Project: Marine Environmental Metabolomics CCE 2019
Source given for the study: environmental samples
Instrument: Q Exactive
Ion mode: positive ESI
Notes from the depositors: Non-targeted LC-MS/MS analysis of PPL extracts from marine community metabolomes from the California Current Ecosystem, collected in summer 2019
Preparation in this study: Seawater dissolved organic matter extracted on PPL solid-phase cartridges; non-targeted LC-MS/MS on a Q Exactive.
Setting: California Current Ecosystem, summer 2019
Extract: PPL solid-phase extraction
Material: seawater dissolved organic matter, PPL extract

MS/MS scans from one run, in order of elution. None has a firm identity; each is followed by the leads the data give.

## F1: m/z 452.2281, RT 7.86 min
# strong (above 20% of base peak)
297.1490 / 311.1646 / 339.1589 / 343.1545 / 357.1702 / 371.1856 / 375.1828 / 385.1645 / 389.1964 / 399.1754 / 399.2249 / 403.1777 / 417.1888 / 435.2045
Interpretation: C23H34NO8+; most likely C23H30O8 as [M+NH4]+. No structure assigned. Confidence 0.96.
Peaks: m/z 403.1777 C22H27O7+ (CH7NO lost) | m/z 389.1964 C22H29O6+ (CH5NO2 lost) | m/z 375.1828 C21H27O6+ (C2H7NO2 lost) | m/z 357.1702 C21H25O5+ (C2H9NO3 lost) | m/z 343.1545 C20H23O5+ | m/z 311.1646 C20H23O3+

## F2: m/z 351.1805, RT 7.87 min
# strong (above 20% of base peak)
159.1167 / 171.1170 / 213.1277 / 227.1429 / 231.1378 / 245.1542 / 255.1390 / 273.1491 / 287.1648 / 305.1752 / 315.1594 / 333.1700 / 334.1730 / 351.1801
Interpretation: C19H27O6+; most likely C19H26O6 as [M+H]+. No structure assigned. Confidence 0.89.
Peaks: m/z 351.1801 precursor | m/z 315.1594 C19H23O4+ (2 H2O lost) | m/z 305.1752 C18H25O4+ (CH2O2 lost) | m/z 287.1648 C18H23O3+ (CH2O2 + H2O lost) | m/z 273.1491 C17H21O3+ (C2H6O3 lost) | m/z 255.1390 C17H19O2+ (C2H8O4 lost) | m/z 245.1542 C16H21O2+ | m/z 213.1277 C15H17O+ | m/z 171.1170 C13H15+ | m/z 159.1167 C12H15+

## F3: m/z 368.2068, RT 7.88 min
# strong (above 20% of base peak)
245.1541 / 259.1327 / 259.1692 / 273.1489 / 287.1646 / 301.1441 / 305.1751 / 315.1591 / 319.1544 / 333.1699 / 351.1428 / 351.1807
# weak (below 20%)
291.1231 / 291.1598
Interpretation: C19H30NO6+; most likely C19H26O6 as [M+NH4]+. No structure assigned. Confidence 0.96.
Peaks: m/z 351.1807 C19H27O6+ (NH3 lost) | m/z 319.1544 C18H23O5+ (CH7NO lost) | m/z 305.1751 C18H25O4+ (CH5NO2 lost) | m/z 301.1441 C18H21O4+ (CH9NO2 lost) | m/z 291.1598 C17H23O4+ (C2H7NO2 lost) | m/z 291.1231 C16H19O5+ (C3H11NO lost) | m/z 287.1646 C18H23O3+ (CH7NO3 lost) | m/z 273.1489 C17H21O3+ (C2H9NO3 lost) | m/z 245.1541 C16H21O2+

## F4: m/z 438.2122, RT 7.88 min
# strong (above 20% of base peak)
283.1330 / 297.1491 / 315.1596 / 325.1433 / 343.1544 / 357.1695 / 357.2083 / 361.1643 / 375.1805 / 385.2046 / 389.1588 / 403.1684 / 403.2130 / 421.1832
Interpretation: Composition C22H32NO8+; not identified further.

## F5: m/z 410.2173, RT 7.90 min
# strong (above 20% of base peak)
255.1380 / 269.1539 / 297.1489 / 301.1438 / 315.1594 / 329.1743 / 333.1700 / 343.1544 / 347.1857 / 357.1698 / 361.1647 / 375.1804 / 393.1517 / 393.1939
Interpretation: C21H32NO7+; most likely C21H28O7 as [M+NH4]+. No structure assigned.

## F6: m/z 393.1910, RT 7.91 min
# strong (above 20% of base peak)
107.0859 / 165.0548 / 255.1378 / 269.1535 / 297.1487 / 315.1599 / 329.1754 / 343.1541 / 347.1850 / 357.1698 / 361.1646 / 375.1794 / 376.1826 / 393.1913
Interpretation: C21H29O7+; most likely C21H28O7 as [M+H]+. No structure assigned. Confidence 0.73.
Peaks: m/z 393.1913 precursor | m/z 329.1754 C20H25O4+ (CH2O2 + H2O lost) | m/z 315.1599 C19H23O4+ (C2H6O3 lost) | m/z 165.0548 C9H9O3+ | m/z 107.0859 C8H11+

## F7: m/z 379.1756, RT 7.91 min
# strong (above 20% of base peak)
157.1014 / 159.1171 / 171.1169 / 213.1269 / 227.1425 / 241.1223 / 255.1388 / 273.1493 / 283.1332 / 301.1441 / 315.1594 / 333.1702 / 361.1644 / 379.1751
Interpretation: C20H27O7+; most likely C20H26O7 as [M+H]+. No structure assigned. Confidence 0.89.
Peaks: m/z 379.1751 precursor | m/z 333.1702 C19H25O5+ (CH2O2 lost) | m/z 315.1594 C19H23O4+ (CH2O2 + H2O lost) | m/z 301.1441 C18H21O4+ (C2H6O3 lost) | m/z 283.1332 C18H19O3+ (C2H8O4 lost) | m/z 273.1493 C17H21O3+ | m/z 255.1388 C17H19O2+ | m/z 241.1223 C16H17O2+ | m/z 171.1169 C13H15+ | m/z 159.1171 C12H15+ | m/z 157.1014 C12H13+

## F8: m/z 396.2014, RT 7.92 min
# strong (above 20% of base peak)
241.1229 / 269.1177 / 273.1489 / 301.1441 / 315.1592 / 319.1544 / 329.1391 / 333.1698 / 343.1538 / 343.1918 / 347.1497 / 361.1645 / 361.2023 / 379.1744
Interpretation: C20H30NO7+; most likely C20H26O7 as [M+NH4]+. No structure assigned. Confidence 0.96.
Peaks: m/z 347.1497 C19H23O6+ (CH7NO lost) | m/z 329.1391 C19H21O5+ (CH9NO2 lost) | m/z 319.1544 C18H23O5+ (C2H7NO2 lost) | m/z 301.1441 C18H21O4+ (C2H9NO3 lost) | m/z 273.1489 C17H21O3+ | m/z 269.1177 C17H17O3+

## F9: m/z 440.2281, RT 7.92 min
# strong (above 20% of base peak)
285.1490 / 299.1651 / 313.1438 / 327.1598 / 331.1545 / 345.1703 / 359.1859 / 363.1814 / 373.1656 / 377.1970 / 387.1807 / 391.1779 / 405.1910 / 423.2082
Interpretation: C22H34NO8+; most likely C22H30O8 as [M+NH4]+. No structure assigned. Confidence 0.97.
Peaks: m/z 387.1807 C22H27O6+ (2 H2O + NH3 lost) | m/z 377.1970 C21H29O6+ (CH5NO2 lost) | m/z 373.1656 C21H25O6+ (CH9NO2 lost) | m/z 363.1814 C20H27O6+ (C2H7NO2 lost) | m/z 359.1859 C21H27O5+ (CH7NO3 lost) | m/z 345.1703 C20H25O5+ (C2H9NO3 lost) | m/z 331.1545 C19H23O5+ | m/z 327.1598 C20H23O4+ | m/z 313.1438 C19H21O4+ | m/z 299.1651 C19H23O3+

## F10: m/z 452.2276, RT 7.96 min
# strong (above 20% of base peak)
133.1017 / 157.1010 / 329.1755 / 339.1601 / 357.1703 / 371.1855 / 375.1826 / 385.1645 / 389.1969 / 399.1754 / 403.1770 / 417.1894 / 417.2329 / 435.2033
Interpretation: C23H34NO8+; most likely C23H30O8 as [M+NH4]+. No structure assigned. Confidence 0.93.
Peaks: m/z 435.2033 C23H31O8+ (NH3 lost) | m/z 403.1770 C22H27O7+ (CH7NO lost) | m/z 389.1969 C22H29O6+ (CH5NO2 lost) | m/z 375.1826 C21H27O6+ (C2H7NO2 lost) | m/z 357.1703 C21H25O5+ (C2H9NO3 lost) | m/z 339.1601 C21H23O4+ | m/z 329.1755 C20H25O4+ | m/z 157.1010 C12H13+ | m/z 133.1017 C10H13+

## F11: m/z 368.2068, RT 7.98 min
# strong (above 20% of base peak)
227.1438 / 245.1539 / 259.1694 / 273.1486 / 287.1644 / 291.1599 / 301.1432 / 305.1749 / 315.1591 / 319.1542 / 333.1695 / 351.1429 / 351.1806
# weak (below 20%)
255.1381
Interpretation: C19H30NO6+; most likely C19H26O6 as [M+NH4]+. No structure assigned.

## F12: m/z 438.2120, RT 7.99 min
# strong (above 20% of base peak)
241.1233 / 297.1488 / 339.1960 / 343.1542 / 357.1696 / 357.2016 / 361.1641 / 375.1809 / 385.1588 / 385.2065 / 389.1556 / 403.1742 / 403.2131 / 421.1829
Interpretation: Composition C22H32NO8+; not identified further. A better scan would help confirm this.

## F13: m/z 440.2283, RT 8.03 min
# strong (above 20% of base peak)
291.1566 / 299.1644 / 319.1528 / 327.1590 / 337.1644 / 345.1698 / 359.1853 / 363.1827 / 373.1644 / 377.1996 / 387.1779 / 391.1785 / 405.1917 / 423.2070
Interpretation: C22H34NO8+; most likely C22H30O8 as [M+NH4]+. No structure assigned.

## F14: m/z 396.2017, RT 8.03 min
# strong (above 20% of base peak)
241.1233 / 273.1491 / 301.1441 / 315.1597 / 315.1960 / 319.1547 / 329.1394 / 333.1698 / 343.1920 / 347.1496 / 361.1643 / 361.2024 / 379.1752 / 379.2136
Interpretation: C20H30NO7+; most likely C20H26O7 as [M+NH4]+. No structure assigned. Confidence 0.96.
Peaks: m/z 347.1496 C19H23O6+ (CH7NO lost) | m/z 329.1394 C19H21O5+ (CH9NO2 lost) | m/z 319.1547 C18H23O5+ (C2H7NO2 lost) | m/z 315.1597 C19H23O4+ (CH7NO3 lost) | m/z 301.1441 C18H21O4+ (C2H9NO3 lost) | m/z 273.1491 C17H21O3+

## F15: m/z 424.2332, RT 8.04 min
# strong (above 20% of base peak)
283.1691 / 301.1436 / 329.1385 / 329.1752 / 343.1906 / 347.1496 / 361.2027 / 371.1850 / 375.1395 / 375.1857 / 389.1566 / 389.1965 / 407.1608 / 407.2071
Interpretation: C22H34NO7+; most likely C22H30O7 as [M+NH4]+. No structure assigned.

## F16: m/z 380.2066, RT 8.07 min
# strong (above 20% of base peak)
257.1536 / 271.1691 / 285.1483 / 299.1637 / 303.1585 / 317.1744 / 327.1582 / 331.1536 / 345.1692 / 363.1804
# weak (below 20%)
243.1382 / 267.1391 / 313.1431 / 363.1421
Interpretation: C20H30NO6+; most likely C20H26O6 as [M+NH4]+. No structure assigned.

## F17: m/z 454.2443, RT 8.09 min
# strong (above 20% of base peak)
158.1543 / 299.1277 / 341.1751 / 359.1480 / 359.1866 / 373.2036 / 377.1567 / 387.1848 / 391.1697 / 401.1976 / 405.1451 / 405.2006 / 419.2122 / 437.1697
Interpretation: Composition C23H36NO8+; not identified further. Confidence 1.00.
Peaks: m/z 401.1976 C23H29O6+ (2 H2O + NH3 lost) | m/z 373.2036 C22H29O5+ (CH7NO3 lost) | m/z 359.1866 C21H27O5+ (C2H9NO3 lost) | m/z 341.1751 C21H25O4+ | m/z 158.1543 C9H20NO+

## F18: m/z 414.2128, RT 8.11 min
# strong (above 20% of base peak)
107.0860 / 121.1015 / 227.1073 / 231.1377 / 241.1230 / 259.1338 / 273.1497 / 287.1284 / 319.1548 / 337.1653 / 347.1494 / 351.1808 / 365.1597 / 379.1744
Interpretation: Composition C20H32NO8+; not identified further. Confidence 1.00.
Peaks: m/z 351.1808 C19H27O6+ (CH5NO2 lost) | m/z 347.1494 C19H23O6+ (CH9NO2 lost) | m/z 337.1653 C18H25O6+ (C2H7NO2 lost) | m/z 319.1548 C18H23O5+ (C2H9NO3 lost) | m/z 287.1284 C17H19O4+ | m/z 273.1497 C17H21O3+ | m/z 227.1073 C15H15O2+ | m/z 121.1015 C9H13+ | m/z 107.0860 C8H11+

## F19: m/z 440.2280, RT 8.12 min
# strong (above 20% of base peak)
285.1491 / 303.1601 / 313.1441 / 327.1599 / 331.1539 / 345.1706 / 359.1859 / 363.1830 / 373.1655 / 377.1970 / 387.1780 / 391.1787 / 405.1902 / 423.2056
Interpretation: C22H34NO8+; most likely C22H30O8 as [M+NH4]+. No structure assigned. Confidence 0.96.
Peaks: m/z 377.1970 C21H29O6+ (CH5NO2 lost) | m/z 373.1655 C21H25O6+ (CH9NO2 lost) | m/z 359.1859 C21H27O5+ (CH7NO3 lost) | m/z 345.1706 C20H25O5+ (C2H9NO3 lost) | m/z 327.1599 C20H23O4+ | m/z 313.1441 C19H21O4+ | m/z 303.1601 C18H23O4+

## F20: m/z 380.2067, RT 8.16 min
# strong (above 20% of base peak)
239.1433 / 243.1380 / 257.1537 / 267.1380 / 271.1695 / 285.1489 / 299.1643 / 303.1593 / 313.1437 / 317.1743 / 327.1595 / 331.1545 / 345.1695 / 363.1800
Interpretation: C20H30NO6+; most likely C20H26O6 as [M+NH4]+. No structure assigned. Confidence 0.97.
Peaks: m/z 331.1545 C19H23O5+ (CH7NO lost) | m/z 327.1595 C20H23O4+ (2 H2O + NH3 lost) | m/z 313.1437 C19H21O4+ (CH9NO2 lost) | m/z 285.1489 C18H21O3+ (C2H9NO3 lost) | m/z 271.1695 C18H23O2+ | m/z 257.1537 C17H21O2+ | m/z 243.1380 C16H19O2+ | m/z 239.1433 C17H19O+

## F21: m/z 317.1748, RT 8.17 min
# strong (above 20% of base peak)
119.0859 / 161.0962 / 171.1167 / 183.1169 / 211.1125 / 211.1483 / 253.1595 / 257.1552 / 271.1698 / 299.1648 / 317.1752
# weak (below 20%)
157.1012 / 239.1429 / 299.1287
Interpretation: C19H25O4+; most likely C19H24O4 as [M+H]+. No structure assigned. Confidence 0.75.
Peaks: m/z 317.1752 precursor | m/z 299.1648 C19H23O3+ (H2O lost) | m/z 271.1698 C18H23O2+ (CH2O2 lost) | m/z 257.1552 C17H21O2+ (C2H4O2 lost) | m/z 253.1595 C18H21O+ (CH2O2 + H2O lost) | m/z 211.1483 C16H19+ | m/z 211.1125 C15H15O+ | m/z 183.1169 C14H15+ | m/z 171.1167 C13H15+ | m/z 161.0962 C11H13O+ | m/z 157.1012 C12H13+ | m/z 119.0859 C9H11+

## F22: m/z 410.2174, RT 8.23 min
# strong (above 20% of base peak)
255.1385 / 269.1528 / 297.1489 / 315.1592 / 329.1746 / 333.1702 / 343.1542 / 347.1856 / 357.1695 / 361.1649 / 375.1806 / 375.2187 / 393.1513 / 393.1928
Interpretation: C21H32NO7+; most likely C21H28O7 as [M+NH4]+. No structure assigned.

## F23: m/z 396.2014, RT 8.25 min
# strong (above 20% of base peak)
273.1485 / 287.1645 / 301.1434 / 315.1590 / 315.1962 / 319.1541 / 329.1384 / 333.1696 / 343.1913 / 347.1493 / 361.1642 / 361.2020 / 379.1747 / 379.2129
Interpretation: C20H30NO7+; most likely C20H26O7 as [M+NH4]+. No structure assigned.

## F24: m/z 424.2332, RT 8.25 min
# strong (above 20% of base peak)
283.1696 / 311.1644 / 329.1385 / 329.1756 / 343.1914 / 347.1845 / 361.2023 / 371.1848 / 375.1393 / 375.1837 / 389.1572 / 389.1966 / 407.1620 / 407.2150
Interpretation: C22H34NO7+; most likely C22H30O7 as [M+NH4]+. No structure assigned. A better scan would help confirm this. Confidence 0.91.
Peaks: m/z 389.1966 C22H29O6+ (H2O + NH3 lost) | m/z 361.2023 C21H29O5+ (CH5NO2 lost) | m/z 343.1914 C21H27O4+ (CH7NO3 lost) | m/z 329.1756 C20H25O4+ (C2H9NO3 lost) | m/z 311.1644 C20H23O3+ | m/z 283.1696 C19H23O2+

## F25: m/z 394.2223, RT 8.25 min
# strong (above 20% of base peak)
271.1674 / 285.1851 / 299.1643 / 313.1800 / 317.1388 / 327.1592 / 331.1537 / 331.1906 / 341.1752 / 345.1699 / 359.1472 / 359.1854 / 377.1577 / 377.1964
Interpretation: C21H32NO6+; most likely C21H28O6 as [M+NH4]+. No structure assigned.

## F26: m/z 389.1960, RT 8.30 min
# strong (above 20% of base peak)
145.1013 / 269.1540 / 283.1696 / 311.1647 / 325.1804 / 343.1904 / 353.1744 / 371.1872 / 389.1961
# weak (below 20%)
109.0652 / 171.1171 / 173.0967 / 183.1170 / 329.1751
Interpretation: C22H29O6+; most likely C22H28O6 as [M+H]+. No structure assigned. Confidence 0.84.
Peaks: m/z 389.1961 precursor | m/z 371.1872 C22H27O5+ (H2O lost) | m/z 329.1751 C20H25O4+ (C2H4O2 lost) | m/z 325.1804 C21H25O3+ (CH2O2 + H2O lost) | m/z 311.1647 C20H23O3+ (C2H6O3 lost) | m/z 283.1696 C19H23O2+ | m/z 269.1540 C18H21O2+ | m/z 183.1170 C14H15+ | m/z 173.0967 C12H13O+ | m/z 171.1171 C13H15+ | m/z 145.1013 C11H13+ | m/z 109.0652 C7H9O+
Ranked candidates: Quassin, COC1=CC(C)C2CC3OC(=O)CC4C(C)=C(OC)C(=O)C(C2(C)C1=O)C34C as [M+H]+: 30% | COC1=CC(C)C2CC3OC(=O)C=C4C(C)C5OCOC5C(C43C)C2(C)C1=O as [M+H]+: 16% | COC1=CC(C)C2CC3OC(=O)CC4C(C)=C(CO)C(=O)C(C2(C)C1=O)C34C as [M+H]+: 5% | COC1=C(C)C2(O)CC(=O)OC3CC4C(C)CC(O)C(=O)C4(C)C(C)(C1=O)C32C as [M+H-H2O]+: 4% | COC1=CC(C)C2CC3OC(=O)CC4C(C)(O)C5OCOC5C(C2(C)C1=O)C34C as [M+H-H2O]+: 3% | other: 42%

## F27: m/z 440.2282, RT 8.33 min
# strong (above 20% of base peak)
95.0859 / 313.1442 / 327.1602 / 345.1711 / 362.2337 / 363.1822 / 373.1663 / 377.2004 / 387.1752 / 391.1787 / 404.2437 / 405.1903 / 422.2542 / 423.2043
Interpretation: Composition C22H34NO8+; not identified further. Confidence 1.00.
Peaks: m/z 373.1663 C21H25O6+ (CH9NO2 lost) | m/z 363.1822 C20H27O6+ (C2H7NO2 lost) | m/z 362.2337 C21H32NO4+ (CH2O4 lost) | m/z 345.1711 C20H25O5+ (C2H9NO3 lost) | m/z 327.1602 C20H23O4+ | m/z 313.1442 C19H21O4+ | m/z 95.0859 C7H11+

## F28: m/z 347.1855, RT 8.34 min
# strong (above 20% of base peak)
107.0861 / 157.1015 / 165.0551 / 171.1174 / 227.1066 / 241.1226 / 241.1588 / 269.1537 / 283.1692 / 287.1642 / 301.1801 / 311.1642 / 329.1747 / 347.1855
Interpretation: Composition C20H27O5+; not identified further. Confidence 1.00.
Peaks: m/z 347.1855 precursor | m/z 301.1801 C19H25O3+ (CH2O2 lost) | m/z 269.1537 C18H21O2+ (C2H6O3 lost) | m/z 241.1588 C17H21O+ | m/z 241.1226 C16H17O2+ | m/z 171.1174 C13H15+ | m/z 165.0551 C9H9O3+ | m/z 157.1015 C12H13+ | m/z 107.0861 C8H11+

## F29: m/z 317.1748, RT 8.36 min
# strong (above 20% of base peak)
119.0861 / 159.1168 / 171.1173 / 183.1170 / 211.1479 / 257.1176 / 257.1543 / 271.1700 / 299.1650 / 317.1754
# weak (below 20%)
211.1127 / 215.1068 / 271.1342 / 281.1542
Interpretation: C19H25O4+; most likely C19H24O4 as [M+H]+. No structure assigned. Confidence 0.75.
Peaks: m/z 317.1754 precursor | m/z 299.1650 C19H23O3+ (H2O lost) | m/z 281.1542 C19H21O2+ (2 H2O lost) | m/z 271.1700 C18H23O2+ (CH2O2 lost) | m/z 271.1342 C17H19O3+ (C2H6O lost) | m/z 257.1543 C17H21O2+ (C2H4O2 lost) | m/z 257.1176 C16H17O3+ (C3H8O lost) | m/z 215.1068 C14H15O2+ | m/z 211.1127 C15H15O+ | m/z 183.1170 C14H15+ | m/z 171.1173 C13H15+ | m/z 159.1168 C12H15+ | m/z 119.0861 C9H11+
